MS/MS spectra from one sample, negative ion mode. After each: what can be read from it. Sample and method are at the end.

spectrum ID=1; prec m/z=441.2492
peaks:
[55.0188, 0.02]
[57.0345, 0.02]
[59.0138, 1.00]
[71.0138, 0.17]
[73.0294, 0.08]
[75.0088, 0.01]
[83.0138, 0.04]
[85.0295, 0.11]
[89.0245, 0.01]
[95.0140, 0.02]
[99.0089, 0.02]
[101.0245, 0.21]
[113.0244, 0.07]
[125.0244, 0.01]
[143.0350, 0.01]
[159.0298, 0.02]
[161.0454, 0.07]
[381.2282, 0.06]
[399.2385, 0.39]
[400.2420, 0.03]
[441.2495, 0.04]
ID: Ion C23H37O8-, likely [M-H]- of C23H38O8; structure open. CE 27.5.
Fragment ions: 59.0138 C2H3O2- | 71.0138 C3H3O2- | 73.0294 C3H5O2- | 85.0295 C4H5O2- | 101.0245 C4H5O3- | 113.0244 C5H5O3- | 161.0454 C6H9O5- | 381.2282 C21H33O6- | 399.2385 C21H35O7- | 441.2495 C23H37O8- (precursor)

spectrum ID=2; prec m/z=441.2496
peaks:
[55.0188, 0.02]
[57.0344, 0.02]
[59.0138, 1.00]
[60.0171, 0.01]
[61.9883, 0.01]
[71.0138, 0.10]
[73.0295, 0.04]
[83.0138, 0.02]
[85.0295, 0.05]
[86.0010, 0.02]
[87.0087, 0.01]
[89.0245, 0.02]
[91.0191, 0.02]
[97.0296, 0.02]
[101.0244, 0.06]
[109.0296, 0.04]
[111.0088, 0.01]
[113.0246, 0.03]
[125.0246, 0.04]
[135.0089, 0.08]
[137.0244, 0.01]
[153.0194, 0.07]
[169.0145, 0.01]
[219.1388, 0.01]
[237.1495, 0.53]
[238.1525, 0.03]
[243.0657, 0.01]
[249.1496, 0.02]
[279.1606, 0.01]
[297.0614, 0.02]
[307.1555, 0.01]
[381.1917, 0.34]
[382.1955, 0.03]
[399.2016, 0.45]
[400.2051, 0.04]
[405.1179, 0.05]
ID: Ion formula probably C23H37O8-. CE 27.5.
Fragment ions: 59.0138 C2H3O2- | 71.0138 C3H3O2- | 73.0295 C3H5O2- | 85.0295 C4H5O2- | 101.0244 C4H5O3- | 153.0194 C7H5O4- | 237.1495 C14H21O3- | 381.1917 C20H29O7- | 399.2016 C20H31O8-

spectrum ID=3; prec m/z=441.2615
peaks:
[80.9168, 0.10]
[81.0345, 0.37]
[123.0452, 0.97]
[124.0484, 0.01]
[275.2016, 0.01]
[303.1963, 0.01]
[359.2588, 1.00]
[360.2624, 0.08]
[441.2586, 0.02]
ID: Small ions: 123.0452 C7H7O2-, 81.0345 C5H5O-. CE 27.5.

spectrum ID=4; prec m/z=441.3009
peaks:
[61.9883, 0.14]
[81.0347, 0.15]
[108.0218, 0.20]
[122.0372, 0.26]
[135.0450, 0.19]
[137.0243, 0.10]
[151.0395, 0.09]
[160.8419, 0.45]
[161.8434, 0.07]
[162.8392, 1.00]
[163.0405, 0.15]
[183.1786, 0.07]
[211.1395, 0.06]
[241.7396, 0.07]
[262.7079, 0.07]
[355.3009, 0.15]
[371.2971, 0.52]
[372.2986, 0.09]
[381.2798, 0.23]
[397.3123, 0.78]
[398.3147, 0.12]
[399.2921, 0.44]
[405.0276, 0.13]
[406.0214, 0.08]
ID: Mass differences fit CO2 to 397.3123, C2H4O2 to 381.2798, C3H2O3 to 355.3009. Small ions: 81.0347 C5H5O-. CE 27.5.

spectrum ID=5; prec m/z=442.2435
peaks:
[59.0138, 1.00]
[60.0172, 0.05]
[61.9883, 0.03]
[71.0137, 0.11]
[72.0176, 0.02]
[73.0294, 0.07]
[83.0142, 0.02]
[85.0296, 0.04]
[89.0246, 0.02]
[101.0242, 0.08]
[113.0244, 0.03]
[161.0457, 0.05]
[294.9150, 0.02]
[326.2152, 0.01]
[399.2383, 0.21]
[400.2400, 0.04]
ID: Ion formula probably C22H36NO8-. CE 27.5.
Fragment ions: 59.0138 C2H3O2- | 71.0137 C3H3O2- | 73.0294 C3H5O2- | 85.0296 C4H5O2- | 101.0242 C4H5O3- | 161.0457 C6H9O5- | 399.2383 C21H35O7-

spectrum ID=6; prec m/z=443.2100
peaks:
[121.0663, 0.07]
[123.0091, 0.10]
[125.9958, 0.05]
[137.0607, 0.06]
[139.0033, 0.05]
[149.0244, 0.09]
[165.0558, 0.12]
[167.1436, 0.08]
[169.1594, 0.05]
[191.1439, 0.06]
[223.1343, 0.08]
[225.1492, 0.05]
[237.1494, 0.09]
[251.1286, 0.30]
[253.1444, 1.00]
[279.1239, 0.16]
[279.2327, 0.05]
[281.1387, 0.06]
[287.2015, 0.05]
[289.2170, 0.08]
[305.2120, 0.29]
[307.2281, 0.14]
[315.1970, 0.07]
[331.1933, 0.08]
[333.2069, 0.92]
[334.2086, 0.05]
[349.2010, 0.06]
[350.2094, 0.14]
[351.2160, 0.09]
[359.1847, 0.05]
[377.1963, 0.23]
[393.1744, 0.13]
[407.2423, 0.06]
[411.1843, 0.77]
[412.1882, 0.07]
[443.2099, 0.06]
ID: Ranked ion formulas (unconfirmed): C22H35O7S-, score 0.13. Mass differences fit CH4O to 411.1843. Small ions: 121.0663 C8H9O-. CE 27.5.

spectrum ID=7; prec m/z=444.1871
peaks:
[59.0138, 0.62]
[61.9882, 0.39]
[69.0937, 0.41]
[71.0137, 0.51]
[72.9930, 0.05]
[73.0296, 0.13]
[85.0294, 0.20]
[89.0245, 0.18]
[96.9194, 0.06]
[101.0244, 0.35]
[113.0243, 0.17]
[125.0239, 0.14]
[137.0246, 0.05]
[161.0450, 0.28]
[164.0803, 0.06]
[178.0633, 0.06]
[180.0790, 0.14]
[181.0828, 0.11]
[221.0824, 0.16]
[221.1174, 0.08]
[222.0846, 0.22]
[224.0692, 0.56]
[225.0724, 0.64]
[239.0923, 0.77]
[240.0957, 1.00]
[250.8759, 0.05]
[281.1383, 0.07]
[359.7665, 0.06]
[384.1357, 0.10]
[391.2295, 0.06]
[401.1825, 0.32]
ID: Ion formula probably C20H30NO10-. CE 27.5.
Fragment ions: 59.0138 C2H3O2- | 71.0137 C3H3O2- | 72.9930 C2HO3- | 73.0296 C3H5O2- | 85.0294 C4H5O2- | 89.0245 C3H5O3- | 101.0244 C4H5O3- | 113.0243 C5H5O3- | 125.0239 C6H5O3- | 137.0246 C7H5O3- | 161.0450 C6H9O5- | 180.0790 C10H12O3-• | 221.0824 C12H13O4- | 224.0692 C11H12O5-• | 239.0923 C12H15O5- | 401.1825 C19H29O9-

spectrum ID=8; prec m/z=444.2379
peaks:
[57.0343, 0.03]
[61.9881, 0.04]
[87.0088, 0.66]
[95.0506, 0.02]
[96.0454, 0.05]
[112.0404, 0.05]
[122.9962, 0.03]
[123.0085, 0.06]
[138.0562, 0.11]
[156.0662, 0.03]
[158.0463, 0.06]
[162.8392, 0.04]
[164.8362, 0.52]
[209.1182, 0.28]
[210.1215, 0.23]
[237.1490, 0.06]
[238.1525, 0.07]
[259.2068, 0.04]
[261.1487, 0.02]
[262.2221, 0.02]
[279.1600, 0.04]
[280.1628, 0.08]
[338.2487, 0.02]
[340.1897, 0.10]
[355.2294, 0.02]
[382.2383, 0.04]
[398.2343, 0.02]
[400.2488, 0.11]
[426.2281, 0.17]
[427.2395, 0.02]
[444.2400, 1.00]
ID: Mass differences fit H2O to 426.2281, CO2 to 400.2488. Small ions: 158.0463 C6H8NO4-, 138.0562 C7H8NO2-, 112.0404 C5H6NO2-, 96.0454 C5H6NO-, 87.0088 C3H3O3-. CE 27.5.

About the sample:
Species named by the depositors: Ardisia japonica
Mass spectrometer: Q Exactive
Data set: Reference metabolome of Ardisia japonica, several tissues, redundant spectra removed
